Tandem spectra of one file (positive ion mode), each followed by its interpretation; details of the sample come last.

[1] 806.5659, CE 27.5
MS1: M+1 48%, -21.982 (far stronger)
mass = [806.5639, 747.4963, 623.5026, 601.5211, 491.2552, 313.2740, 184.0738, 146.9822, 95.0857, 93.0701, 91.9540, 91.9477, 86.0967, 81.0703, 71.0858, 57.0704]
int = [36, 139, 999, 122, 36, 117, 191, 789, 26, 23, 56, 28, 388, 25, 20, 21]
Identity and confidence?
Likely formula C44H82NO8P ([M+Na]+, ion C44H82NNaO8P+). It comes off at 10.3 min.
Annotated peaks: 86.0967 C5H12N+; 146.9822 C2H5NaO4P+; 313.2740 C19H37O3+; 747.4963 C41H73NaO8P+; 806.5639 precursor

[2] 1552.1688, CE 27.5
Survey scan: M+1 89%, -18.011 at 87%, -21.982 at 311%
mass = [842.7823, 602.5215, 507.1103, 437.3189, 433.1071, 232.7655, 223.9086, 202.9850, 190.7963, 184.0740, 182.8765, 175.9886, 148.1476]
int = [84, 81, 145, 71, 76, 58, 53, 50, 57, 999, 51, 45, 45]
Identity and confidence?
[M+H]+ of C83H164N4O17P2; a weak lead is CCCCCCCCCCCCCC(=O)NC(COCCC(CCCCCCC)OC(=O)CCCCCCCCCCC)COP(=O)(O)OCCNC(=O)NCCOP(=O)(O)OCC(COCCC(CCCCCCC)OC(=O)CCCCCCCCCCC)NC(=O)CCCCCCCCCCCCC or something close to it. This scan alone may not settle the call. It comes off at 10.5 min.
Ranked candidates for C83H164N4O17P2 [M+H]+: 0.54 CCCCCCCCCCCCCC(=O)NC(COCCC(CCCCCCC)OC(=O)CCCCCCCCCCC)COP(=O)(O)OCCNC(=O)NCCOP(=O)(O)OCC(COCCC(CCCCCCC)OC(=O)CCCCCCCCCCC)NC(=O)CCCCCCCCCCCCC; 0.46 none of these
Annotated peaks: 175.9886 CH8NO5P2+; 184.0740 C5H15NO4P+; 202.9850 C5H4N2O5P+

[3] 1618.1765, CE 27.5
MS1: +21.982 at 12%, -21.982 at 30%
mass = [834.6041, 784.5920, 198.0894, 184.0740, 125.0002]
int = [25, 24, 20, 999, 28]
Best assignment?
Ion formula probably C90H168N2NaO16P2+. It comes off at 10.3 min.

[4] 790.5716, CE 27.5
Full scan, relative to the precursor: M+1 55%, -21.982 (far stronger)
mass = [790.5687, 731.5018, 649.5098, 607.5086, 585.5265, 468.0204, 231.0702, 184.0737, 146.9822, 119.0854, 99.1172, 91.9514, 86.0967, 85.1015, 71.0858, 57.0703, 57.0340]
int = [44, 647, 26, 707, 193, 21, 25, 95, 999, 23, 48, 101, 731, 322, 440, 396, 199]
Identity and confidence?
Likely formula C44H82NO7P ([M+Na]+, ion C44H82NNaO7P+). It comes off at 10.1 min.
Annotated peaks: 57.0340 C3H5O+; 57.0703 C4H9+; 71.0858 C5H11+; 85.1015 C6H13+; 86.0967 C5H12N+; 99.1172 C7H15+; 146.9822 C2H5NaO4P+; 731.5018 C41H73NaO7P+; 790.5687 precursor

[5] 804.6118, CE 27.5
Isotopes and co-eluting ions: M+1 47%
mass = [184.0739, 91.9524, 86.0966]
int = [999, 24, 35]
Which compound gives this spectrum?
Likely formula C44H86NO9P ([M+H]+, ion C44H87NO9P+). It comes off at 10.4 min.
Annotated peaks: 184.0739 C5H15NO4P+

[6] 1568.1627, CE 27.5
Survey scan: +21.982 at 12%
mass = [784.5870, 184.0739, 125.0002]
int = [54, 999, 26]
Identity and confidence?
Probably PC 36:3, C44H82NO8P, as [2M+H]+. Another ion of the same compound would help confirm this. It comes off at 10.3 min.
Annotated peaks: 184.0739 C5H15NO4P+

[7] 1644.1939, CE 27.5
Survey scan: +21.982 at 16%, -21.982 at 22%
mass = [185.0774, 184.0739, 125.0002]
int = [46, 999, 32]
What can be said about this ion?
Ion formula probably C94H169N2O16P2+. It comes off at 10.4 min.
Annotated peaks: 184.0739 C5H15NO4P+

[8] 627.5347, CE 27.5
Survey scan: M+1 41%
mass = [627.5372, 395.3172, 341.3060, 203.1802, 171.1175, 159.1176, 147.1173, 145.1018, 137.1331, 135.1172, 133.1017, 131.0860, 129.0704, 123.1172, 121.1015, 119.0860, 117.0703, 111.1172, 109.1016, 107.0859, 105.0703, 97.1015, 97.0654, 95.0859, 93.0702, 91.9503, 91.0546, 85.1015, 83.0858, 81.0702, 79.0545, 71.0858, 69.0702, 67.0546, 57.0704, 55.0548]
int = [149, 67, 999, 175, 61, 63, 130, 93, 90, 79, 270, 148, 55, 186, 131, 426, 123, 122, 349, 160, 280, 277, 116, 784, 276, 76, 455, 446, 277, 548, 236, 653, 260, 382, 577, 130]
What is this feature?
Ion formula probably C41H71O4+. It comes off at 10.4 min.
Annotated peaks: 55.0548 C4H7+; 57.0704 C4H9+; 67.0546 C5H7+; 69.0702 C5H9+; 71.0858 C5H11+; 79.0545 C6H7+; 81.0702 C6H9+; 83.0858 C6H11+; 85.1015 C6H13+; 91.0546 C7H7+; 93.0702 C7H9+; 95.0859 C7H11+; 97.0654 C6H9O+; 97.1015 C7H13+; 105.0703 C8H9+; 107.0859 C8H11+; 109.1016 C8H13+; 111.1172 C8H15+; 117.0703 C9H9+; 119.0860 C9H11+; 121.1015 C9H13+; 123.1172 C9H15+; 129.0704 C10H9+; 131.0860 C10H11+; 133.1017 C10H13+; 135.1172 C10H15+; 137.1331 C10H17+; 145.1018 C11H13+; 147.1173 C11H15+; 159.1176 C12H15+; 171.1175 C13H15+; 203.1802 C15H23+; 341.3060 C21H41O3+; 395.3172 C24H43O4+; 627.5372 precursor

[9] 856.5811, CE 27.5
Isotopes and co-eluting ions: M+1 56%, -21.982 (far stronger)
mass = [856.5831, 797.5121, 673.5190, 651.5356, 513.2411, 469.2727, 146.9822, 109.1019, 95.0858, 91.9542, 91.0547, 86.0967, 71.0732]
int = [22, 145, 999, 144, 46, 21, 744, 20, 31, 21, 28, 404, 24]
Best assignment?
Likely formula C48H84NO8P ([M+Na]+, ion C48H84NNaO8P+). Likely class: Glycerophospholipids. It comes off at 10.3 min.
Annotated peaks: 86.0967 C5H12N+; 146.9822 C2H5NaO4P+; 513.2411 C27H39NaO6P+; 797.5121 C45H75NaO8P+; 856.5831 precursor

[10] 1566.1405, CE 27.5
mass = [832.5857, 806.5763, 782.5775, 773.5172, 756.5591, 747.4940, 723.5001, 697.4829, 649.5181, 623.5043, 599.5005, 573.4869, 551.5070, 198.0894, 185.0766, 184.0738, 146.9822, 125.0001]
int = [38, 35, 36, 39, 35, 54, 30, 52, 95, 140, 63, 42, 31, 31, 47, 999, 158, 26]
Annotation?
Ion formula probably C86H164N2NaO16P2+. The spectrum may be mixed. It comes off at 10.4 min.
Annotated peaks: 146.9822 C2H5NaO4P+

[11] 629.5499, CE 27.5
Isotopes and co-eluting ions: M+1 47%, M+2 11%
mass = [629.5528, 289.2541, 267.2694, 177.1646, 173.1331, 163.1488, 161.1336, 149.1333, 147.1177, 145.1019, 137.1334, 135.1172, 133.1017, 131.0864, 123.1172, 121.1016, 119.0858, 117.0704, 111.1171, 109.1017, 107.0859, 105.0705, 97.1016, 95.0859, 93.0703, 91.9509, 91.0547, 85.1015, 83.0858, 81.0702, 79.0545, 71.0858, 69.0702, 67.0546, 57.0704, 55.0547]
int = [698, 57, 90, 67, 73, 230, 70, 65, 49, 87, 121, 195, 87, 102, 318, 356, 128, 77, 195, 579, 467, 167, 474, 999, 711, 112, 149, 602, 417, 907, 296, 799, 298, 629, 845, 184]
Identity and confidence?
Ion formula probably C41H73O4+. It comes off at 10.4 min.
Annotated peaks: 55.0547 C4H7+; 57.0704 C4H9+; 67.0546 C5H7+; 69.0702 C5H9+; 71.0858 C5H11+; 79.0545 C6H7+; 81.0702 C6H9+; 83.0858 C6H11+; 85.1015 C6H13+; 91.0547 C7H7+; 93.0703 C7H9+; 95.0859 C7H11+; 97.1016 C7H13+; 105.0705 C8H9+; 107.0859 C8H11+; 109.1017 C8H13+; 111.1171 C8H15+; 117.0704 C9H9+; 119.0858 C9H11+; 121.1016 C9H13+; 123.1172 C9H15+; 131.0864 C10H11+; 133.1017 C10H13+; 135.1172 C10H15+; 137.1334 C10H17+; 145.1019 C11H13+; 147.1177 C11H15+; 149.1333 C11H17+; 161.1336 C12H17+; 163.1488 C12H19+; 173.1331 C13H17+; 177.1646 C13H21+; 267.2694 C18H35O+; 289.2541 C20H33O+; 629.5528 precursor

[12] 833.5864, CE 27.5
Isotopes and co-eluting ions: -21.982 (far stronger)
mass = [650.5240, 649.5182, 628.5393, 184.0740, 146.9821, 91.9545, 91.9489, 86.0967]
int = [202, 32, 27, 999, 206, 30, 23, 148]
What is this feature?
Ion formula probably C46H84NNaO8P+. What was isolated is the M+1 isotope of that ion. It comes off at 10.4 min.

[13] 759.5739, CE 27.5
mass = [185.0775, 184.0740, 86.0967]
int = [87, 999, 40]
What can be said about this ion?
Tentatively the lipid PC 34:2 (C42H80NO8P, [M+H]+). What was isolated is the M+1 isotope of that ion. It comes off at 10.4 min.

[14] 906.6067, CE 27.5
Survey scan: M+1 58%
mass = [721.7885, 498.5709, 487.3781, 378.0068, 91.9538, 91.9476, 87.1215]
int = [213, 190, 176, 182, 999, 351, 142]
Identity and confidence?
Ion formula probably C47H89NO13P+. Another ion of the same compound would help confirm this. Some main peaks are unassigned, so the spectrum may be mixed. It comes off at 10.5 min.

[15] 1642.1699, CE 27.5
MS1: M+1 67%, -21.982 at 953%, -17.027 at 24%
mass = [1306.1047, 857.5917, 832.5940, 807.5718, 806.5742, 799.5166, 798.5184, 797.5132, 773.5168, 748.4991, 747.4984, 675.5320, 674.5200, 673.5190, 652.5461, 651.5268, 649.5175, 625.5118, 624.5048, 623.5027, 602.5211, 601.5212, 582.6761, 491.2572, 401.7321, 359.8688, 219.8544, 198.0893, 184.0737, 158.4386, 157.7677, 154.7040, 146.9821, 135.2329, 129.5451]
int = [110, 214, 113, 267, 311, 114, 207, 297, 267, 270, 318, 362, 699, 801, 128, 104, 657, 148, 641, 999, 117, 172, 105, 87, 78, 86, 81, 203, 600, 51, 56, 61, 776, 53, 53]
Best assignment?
Ion formula C92H168N2NaO16P2+; adduct and structure open. Another ion of the same compound would help confirm this. Some main peaks are unassigned, so the spectrum may be mixed. It comes off at 10.2 min.

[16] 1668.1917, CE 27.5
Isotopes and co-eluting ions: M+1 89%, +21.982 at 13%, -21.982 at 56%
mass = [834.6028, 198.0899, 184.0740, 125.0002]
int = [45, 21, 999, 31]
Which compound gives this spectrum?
[2M+H]+ of PC 40:6, C48H84NO8P. Another ion of the same compound would help confirm this. It comes off at 10.4 min.
Annotated peaks: 184.0740 C5H15NO4P+

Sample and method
Source: Mus musculus
Mass spectrometer: Thermo Q Exactive Orbitrap
Material: blood plasma
Treatment: vehicle
Medium: linoleic acid-enriched diet
This injection: chromatography: Reversed phase; Thermo Acclaim C30 (150 x 2.1mm,3um); sample source: Plasma; diet: LA
Data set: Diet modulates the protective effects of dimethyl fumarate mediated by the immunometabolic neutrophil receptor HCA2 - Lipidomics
